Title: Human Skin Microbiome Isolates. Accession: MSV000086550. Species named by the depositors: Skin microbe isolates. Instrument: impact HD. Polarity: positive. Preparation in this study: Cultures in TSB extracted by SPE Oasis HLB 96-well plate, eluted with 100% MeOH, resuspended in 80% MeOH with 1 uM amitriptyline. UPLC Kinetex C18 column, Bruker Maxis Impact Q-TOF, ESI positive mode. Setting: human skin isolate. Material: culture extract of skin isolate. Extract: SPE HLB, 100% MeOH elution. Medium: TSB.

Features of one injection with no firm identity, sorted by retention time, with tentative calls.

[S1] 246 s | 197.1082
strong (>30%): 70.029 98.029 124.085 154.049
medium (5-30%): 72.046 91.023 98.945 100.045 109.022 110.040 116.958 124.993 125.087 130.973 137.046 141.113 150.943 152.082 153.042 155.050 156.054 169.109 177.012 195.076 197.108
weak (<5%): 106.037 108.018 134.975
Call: No formula scored well. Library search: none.

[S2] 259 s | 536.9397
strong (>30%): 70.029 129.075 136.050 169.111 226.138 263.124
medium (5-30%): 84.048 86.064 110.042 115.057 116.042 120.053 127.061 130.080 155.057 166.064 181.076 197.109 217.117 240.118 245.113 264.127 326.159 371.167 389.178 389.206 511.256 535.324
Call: Low-mass fragments fit 136.050 C6H6N3O+, 70.029 C3H4NO+. No formula scored well. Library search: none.

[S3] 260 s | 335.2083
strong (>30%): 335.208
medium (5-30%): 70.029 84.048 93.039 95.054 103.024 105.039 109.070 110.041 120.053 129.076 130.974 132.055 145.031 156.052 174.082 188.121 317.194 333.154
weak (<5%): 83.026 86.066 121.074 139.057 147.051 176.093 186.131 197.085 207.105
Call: Low-mass fragments fit 70.029 C3H4NO+. No formula scored well. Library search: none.

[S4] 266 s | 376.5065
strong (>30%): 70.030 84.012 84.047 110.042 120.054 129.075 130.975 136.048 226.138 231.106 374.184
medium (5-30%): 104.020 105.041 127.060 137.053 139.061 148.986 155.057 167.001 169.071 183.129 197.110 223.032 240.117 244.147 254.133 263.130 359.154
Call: Likely inorganic or metal-containing ion. This scan alone may not settle the call. Estimated probability 0.75.

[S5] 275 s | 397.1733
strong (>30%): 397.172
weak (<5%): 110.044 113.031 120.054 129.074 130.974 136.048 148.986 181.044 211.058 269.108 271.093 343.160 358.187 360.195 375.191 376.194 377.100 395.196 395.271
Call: Ion formula probably C20H26N2NaO5+. This scan alone may not settle the call.

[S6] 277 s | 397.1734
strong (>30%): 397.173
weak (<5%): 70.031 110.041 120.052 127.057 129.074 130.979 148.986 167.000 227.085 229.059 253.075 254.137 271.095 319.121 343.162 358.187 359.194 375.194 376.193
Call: Ion formula probably C20H26N2NaO5+. This scan alone may not settle the call.

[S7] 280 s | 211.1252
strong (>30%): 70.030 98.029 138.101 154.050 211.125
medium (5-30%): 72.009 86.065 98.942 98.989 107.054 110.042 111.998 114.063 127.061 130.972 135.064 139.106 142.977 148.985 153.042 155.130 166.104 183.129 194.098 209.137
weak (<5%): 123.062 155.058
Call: Mass differences fit CO to 183.129. No formula scored well. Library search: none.

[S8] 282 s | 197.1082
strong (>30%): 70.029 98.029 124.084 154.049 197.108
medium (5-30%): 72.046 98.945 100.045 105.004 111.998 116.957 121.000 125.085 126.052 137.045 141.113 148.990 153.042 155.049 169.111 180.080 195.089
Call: Mass differences fit NH3 to 180.080. No formula scored well. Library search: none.

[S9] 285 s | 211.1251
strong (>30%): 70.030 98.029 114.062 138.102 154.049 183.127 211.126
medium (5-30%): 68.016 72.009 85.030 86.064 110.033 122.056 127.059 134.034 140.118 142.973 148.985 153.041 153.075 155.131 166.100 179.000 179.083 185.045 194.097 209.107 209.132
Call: No formula scored well. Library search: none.

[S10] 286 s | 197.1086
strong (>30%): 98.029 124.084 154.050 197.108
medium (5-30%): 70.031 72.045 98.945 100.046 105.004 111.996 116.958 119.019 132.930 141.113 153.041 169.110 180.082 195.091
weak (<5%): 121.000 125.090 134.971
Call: Mass differences fit NH3 to 180.082. No formula scored well. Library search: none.

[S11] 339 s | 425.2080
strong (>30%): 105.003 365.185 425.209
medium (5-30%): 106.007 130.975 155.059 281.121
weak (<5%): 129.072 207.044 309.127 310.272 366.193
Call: Ion formula probably C24H29N2O5+.

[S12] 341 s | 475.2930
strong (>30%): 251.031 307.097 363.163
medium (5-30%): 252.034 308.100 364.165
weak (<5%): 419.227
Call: Ion formula probably C26H35N8O+. This ion alone may not settle the call. Some main peaks are unassigned, so the spectrum may be mixed.

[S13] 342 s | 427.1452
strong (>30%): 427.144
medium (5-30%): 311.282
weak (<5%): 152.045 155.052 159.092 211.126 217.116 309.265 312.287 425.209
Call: Low-mass fragments fit 159.092 C10H11N2+, 152.045 C6H6N3O2+. No formula scored well. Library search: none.

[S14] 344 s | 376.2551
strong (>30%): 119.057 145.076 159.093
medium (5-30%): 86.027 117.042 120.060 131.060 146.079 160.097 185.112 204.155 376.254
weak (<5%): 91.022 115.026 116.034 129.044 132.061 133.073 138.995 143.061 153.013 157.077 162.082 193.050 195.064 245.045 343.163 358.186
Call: Low-mass fragments fit 145.076 C9H9N2+, 131.060 C8H7N2+. No formula scored well. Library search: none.

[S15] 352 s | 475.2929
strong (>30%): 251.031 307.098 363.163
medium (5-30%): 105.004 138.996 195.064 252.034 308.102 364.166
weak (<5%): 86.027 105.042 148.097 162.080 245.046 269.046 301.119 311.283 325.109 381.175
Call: Ion formula probably C26H35N8O+. This ion alone may not settle the call. Some main peaks are unassigned, so the spectrum may be mixed.

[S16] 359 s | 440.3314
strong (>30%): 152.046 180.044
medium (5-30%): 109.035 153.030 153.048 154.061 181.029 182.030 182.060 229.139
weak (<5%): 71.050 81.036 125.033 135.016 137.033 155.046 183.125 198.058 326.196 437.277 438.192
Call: Low-mass fragments fit 154.061 C6H8N3O2+, 153.030 C6H5N2O3+. No formula scored well. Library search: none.

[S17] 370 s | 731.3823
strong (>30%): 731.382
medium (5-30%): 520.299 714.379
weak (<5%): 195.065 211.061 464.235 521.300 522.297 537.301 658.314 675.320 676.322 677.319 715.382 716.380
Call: Mass differences fit C4H8 to 675.320. Formula candidates: C31H59N2O17+ (score 0.10, explains 71%). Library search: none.

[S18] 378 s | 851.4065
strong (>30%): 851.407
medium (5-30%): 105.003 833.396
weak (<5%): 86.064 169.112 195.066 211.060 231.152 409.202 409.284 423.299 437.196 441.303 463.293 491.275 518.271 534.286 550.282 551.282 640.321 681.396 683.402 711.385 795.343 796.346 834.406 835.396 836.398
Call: Mass differences fit H2O to 833.396, C4H8 to 795.343. No formula scored well. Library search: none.

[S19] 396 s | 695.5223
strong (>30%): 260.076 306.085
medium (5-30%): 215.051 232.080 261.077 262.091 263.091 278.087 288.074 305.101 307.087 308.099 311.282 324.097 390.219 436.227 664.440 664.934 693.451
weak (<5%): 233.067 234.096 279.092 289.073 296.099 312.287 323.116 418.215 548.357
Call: Ion formula probably C37H76O9P+. This scan alone may not settle the call.
